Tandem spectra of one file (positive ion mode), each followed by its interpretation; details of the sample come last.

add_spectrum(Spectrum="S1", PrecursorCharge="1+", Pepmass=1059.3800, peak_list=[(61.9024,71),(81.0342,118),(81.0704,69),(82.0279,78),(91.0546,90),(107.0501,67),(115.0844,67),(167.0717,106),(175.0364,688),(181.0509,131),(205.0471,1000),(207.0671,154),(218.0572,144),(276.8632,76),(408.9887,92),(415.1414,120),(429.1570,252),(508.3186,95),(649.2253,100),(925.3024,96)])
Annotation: Tentative composition C53H64NaO21+. Observed at 3.7 min.

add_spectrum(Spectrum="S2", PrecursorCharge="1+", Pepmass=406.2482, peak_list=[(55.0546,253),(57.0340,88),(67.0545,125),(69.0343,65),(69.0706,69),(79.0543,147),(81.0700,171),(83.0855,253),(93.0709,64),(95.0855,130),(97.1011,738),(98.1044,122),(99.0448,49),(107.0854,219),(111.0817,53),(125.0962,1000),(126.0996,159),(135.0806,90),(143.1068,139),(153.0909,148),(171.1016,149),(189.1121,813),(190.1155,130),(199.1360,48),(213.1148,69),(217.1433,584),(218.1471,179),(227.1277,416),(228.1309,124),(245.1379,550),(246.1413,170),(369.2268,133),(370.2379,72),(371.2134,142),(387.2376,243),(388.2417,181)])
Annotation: Precursor loses H2O + NH3 to 371.2134. Fragments with one fitting formula: 107.0854 C8H11+, 97.1011 C7H13+, 83.0855 C6H11+, 81.0700 C6H9+, 55.0546 C4H7+. No formula scored well. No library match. Observed at 3.7 min.

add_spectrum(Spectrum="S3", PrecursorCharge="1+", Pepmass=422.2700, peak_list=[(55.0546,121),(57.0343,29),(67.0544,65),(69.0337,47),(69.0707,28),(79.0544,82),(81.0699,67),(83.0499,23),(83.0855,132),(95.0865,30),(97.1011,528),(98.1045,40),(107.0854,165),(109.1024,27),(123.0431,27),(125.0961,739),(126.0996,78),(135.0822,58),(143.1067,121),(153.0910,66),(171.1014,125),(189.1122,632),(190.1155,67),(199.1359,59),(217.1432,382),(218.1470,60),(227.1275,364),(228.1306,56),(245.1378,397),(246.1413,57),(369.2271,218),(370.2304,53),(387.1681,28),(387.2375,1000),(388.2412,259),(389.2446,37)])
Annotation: Fragments with one fitting formula: 107.0854 C8H11+, 97.1011 C7H13+, 83.0855 C6H11+, 79.0544 C6H7+, 55.0546 C4H7+. No formula scored well. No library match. Observed at 3.8 min.

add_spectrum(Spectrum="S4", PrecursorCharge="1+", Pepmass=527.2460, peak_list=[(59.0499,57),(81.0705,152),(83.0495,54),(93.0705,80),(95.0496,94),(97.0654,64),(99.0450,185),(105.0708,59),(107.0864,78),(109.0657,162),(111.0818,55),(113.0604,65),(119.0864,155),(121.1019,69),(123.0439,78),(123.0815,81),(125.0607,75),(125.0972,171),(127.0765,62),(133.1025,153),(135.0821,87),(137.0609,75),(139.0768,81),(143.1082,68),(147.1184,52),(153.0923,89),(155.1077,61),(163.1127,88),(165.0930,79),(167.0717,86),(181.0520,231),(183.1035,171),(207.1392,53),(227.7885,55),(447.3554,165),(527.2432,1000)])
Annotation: Tentative composition C28H40KO7+. Observed at 3.8 min.

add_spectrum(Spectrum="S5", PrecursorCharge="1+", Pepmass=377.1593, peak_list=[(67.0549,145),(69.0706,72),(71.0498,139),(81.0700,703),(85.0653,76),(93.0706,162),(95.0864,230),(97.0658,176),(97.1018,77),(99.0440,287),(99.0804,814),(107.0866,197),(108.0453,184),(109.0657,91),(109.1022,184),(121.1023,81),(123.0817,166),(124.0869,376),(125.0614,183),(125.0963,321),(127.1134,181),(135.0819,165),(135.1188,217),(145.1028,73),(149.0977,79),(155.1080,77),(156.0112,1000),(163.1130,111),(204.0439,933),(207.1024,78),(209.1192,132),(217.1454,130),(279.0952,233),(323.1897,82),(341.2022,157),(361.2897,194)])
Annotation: Tentative composition C20H25O7+. This ion alone may not settle the call. Observed at 3.8 min.

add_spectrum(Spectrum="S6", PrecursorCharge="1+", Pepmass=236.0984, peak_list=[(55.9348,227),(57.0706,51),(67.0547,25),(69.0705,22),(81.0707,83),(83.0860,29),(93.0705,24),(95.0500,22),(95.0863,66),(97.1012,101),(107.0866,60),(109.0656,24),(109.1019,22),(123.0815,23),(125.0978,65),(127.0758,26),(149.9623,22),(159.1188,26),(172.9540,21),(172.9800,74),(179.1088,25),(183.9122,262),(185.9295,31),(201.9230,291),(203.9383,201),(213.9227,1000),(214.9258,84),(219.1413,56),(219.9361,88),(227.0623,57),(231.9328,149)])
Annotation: No formula scored well. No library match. Observed at 3.9 min.

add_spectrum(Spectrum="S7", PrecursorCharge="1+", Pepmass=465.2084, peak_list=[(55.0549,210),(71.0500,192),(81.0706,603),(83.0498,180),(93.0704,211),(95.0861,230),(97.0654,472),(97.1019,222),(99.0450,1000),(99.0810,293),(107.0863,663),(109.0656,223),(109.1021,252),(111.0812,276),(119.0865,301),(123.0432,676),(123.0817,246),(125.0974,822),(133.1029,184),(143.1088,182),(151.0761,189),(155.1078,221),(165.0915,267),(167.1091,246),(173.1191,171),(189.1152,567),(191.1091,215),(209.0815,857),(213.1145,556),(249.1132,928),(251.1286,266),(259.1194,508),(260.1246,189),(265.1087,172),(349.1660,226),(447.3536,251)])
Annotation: Fragments with one fitting formula: 125.0974 C8H13O+, 119.0865 C9H11+, 107.0863 C8H11+, 99.0450 C5H7O2+, 81.0706 C6H9+. No formula scored well. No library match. Observed at 3.9 min.

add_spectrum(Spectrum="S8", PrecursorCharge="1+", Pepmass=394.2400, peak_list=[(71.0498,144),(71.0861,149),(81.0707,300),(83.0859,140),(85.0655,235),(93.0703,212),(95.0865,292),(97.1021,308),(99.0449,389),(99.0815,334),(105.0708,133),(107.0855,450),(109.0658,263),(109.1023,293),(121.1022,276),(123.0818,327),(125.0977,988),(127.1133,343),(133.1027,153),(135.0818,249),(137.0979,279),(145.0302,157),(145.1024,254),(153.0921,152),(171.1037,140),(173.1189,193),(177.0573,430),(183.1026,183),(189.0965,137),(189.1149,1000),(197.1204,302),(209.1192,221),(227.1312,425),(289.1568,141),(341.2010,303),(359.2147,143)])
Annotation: Fragments with one fitting formula: 123.0818 C8H11O+, 107.0855 C8H11+, 99.0815 C6H11O+, 99.0449 C5H7O2+, 97.1021 C7H13+. No formula scored well. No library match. Observed at 4.0 min.

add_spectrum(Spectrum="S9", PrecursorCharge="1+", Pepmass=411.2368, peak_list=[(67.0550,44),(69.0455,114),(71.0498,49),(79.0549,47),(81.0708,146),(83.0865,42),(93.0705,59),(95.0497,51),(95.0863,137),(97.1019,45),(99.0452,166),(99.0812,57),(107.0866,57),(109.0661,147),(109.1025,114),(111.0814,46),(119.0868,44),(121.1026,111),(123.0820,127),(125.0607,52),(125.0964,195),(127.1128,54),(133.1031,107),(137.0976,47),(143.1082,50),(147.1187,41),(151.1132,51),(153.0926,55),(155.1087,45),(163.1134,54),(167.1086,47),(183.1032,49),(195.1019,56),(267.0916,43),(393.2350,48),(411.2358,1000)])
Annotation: The ion is C22H35O7+. This scan alone may not settle the call. Observed at 4.0 min.

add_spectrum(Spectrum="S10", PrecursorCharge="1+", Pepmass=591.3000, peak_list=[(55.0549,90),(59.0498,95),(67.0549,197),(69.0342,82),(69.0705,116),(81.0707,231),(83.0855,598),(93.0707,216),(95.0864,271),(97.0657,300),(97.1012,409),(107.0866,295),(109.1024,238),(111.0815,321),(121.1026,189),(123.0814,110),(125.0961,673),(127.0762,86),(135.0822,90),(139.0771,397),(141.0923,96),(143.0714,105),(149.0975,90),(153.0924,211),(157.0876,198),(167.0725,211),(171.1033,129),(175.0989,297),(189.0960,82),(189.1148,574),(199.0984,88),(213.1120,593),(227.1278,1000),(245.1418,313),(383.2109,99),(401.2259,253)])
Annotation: Tentative composition C28H47O13+. Observed at 4.1 min.

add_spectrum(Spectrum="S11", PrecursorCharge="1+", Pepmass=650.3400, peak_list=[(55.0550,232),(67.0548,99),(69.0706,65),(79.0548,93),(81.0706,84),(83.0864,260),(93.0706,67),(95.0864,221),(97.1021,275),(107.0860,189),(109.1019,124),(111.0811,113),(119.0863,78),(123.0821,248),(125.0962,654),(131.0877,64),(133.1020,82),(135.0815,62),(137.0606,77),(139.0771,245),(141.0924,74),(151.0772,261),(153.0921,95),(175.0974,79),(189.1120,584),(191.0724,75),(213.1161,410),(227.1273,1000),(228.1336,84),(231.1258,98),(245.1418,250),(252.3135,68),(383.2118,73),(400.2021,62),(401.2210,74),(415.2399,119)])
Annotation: Fragments with one fitting formula: 107.0860 C8H11+, 97.1021 C7H13+, 95.0864 C7H11+, 83.0864 C6H11+, 55.0550 C4H7+. No formula scored well. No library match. Observed at 4.1 min.

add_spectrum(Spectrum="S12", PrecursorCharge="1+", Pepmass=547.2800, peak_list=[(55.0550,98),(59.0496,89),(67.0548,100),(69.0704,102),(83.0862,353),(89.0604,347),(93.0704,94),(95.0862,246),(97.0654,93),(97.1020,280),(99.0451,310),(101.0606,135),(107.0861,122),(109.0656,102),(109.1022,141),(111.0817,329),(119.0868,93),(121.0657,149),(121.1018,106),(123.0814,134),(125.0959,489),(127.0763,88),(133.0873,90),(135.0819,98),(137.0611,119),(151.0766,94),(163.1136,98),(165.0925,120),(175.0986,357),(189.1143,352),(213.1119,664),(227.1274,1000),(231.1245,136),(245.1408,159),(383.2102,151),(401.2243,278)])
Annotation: Precursor loses C6H10O4 to 401.2243. Fragments with one fitting formula: 111.0817 C7H11O+, 99.0451 C5H7O2+, 97.1020 C7H13+, 89.0604 C4H9O2+, 83.0862 C6H11+. No formula scored well. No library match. Observed at 4.2 min.

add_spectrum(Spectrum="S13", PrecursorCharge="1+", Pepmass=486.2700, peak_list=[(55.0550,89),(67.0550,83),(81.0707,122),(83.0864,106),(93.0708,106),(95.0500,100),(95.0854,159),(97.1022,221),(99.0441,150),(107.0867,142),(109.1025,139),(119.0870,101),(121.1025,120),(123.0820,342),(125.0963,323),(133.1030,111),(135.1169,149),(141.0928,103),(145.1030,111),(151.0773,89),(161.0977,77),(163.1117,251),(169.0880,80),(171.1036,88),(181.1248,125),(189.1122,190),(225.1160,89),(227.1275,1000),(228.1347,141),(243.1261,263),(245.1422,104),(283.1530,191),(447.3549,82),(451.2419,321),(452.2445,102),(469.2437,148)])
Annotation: Precursor loses NH3 to 469.2437. Tentative composition C24H40NO9+. Observed at 4.2 min.

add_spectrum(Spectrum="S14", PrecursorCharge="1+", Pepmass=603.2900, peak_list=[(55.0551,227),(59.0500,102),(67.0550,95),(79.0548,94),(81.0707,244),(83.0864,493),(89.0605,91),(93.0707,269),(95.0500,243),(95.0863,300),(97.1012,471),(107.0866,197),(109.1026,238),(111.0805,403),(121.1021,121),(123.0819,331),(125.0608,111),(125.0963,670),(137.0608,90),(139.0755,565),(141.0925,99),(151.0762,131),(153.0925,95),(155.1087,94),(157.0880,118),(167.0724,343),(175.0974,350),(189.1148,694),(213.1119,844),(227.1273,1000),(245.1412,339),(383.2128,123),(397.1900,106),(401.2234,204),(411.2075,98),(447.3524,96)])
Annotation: Fragments with one fitting formula: 97.1012 C7H13+, 95.0863 C7H11+, 93.0707 C7H9+, 83.0864 C6H11+, 81.0707 C6H9+. No formula scored well. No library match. Observed at 4.2 min.

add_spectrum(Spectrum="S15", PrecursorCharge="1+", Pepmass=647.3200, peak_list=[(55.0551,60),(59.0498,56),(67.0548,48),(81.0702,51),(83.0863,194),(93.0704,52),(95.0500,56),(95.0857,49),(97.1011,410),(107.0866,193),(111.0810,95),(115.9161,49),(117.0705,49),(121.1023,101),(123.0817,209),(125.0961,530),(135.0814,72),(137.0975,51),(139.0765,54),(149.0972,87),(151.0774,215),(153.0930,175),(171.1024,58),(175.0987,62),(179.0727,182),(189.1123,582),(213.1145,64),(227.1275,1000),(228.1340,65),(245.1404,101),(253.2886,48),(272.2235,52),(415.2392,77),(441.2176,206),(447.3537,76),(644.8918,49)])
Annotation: Fragments with one fitting formula: 123.0817 C8H11O+, 121.1023 C9H13+, 107.0866 C8H11+, 97.1011 C7H13+, 83.0863 C6H11+. No formula scored well. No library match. Observed at 4.3 min.

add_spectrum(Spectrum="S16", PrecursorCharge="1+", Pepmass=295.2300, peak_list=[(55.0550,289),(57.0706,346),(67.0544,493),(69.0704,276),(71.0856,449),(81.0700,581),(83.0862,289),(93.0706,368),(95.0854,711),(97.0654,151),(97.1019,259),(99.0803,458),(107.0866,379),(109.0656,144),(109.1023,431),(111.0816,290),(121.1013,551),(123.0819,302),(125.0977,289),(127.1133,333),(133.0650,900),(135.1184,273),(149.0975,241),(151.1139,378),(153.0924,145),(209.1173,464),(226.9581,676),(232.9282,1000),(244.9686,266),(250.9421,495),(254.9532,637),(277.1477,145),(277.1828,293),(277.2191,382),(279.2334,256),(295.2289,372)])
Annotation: Precursor loses H2O to 277.2191. Fragments with one fitting formula: 109.1023 C8H13+, 95.0854 C7H11+, 81.0700 C6H9+, 71.0856 C5H11+, 67.0544 C5H7+. No formula scored well. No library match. Observed at 4.3 min.

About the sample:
Organism: Homo sapiens
Mass spectrometer: Q Exactive
Preparation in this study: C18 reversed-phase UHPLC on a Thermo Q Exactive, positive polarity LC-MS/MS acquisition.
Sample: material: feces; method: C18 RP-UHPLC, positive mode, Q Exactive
Dataset: ONR HumanStudy
